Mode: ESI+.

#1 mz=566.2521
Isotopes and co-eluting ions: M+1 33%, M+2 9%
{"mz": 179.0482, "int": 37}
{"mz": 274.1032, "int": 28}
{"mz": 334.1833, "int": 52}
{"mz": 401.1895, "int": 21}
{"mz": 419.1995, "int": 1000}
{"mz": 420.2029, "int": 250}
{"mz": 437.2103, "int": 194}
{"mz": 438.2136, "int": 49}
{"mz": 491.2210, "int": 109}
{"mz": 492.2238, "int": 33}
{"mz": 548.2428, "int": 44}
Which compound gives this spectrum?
Formula candidates: C27H40N3O8S+ (96% of fragment height). Precursor loses C2H5NO2 to 491.2210, C5H7NO3 to 437.2103. Eluted at 63.6 min. CE 35.

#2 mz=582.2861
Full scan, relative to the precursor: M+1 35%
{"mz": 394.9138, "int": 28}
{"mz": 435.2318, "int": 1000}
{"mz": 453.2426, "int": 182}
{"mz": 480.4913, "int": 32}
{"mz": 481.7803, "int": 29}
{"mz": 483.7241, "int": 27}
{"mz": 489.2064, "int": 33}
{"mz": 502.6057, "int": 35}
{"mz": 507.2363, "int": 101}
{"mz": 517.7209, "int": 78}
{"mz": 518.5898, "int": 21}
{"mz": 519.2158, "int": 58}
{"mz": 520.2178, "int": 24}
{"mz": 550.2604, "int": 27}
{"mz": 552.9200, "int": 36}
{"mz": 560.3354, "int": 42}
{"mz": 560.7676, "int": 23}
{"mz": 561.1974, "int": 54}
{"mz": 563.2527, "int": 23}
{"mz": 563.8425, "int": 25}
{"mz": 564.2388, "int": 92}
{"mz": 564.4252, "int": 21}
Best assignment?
Formula candidates: C36H40NO6+ (40% of fragment height). Precursor loses C5H7NO3 to 453.2426. Eluted at 63.7 min. CE 35.

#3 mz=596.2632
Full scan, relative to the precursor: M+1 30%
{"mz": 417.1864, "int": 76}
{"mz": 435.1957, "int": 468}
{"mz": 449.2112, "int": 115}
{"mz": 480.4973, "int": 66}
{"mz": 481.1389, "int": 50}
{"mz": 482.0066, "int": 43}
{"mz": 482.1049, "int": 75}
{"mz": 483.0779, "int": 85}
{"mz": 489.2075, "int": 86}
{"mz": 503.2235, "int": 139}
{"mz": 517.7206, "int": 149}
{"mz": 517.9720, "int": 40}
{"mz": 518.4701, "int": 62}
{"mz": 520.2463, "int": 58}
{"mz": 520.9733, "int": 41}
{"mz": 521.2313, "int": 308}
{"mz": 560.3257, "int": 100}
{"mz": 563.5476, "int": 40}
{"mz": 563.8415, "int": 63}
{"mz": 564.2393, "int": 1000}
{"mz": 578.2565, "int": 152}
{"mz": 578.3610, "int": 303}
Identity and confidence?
Formula candidates: C36H38NO7+ (51% of fragment height). If C36H38NO7+: peaks explained: 564.2393 C35H34NO6+, 521.2313 C34H33O5+, 503.2235 C34H31O4+, 489.2075 C33H29O4+, 449.2112 C31H29O3+, 435.1957 C30H27O3+, 417.1864 C30H25O2+. Precursor loses CH4O to 564.2393, C2H5NO2 to 521.2313. Eluted at 63.9 min. CE 35.

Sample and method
Listed for the study as a whole: Petroselinum crispum, blank sample
Mass spectrometer: LTQ-FT (Thermo Fisher Scientific)
Sample metadata: cultivar: Paramount; treatment: cultivation shelf grown; tissue: root; organism: Petroselinum crispum
Data set: LC-MS analysis of parsley
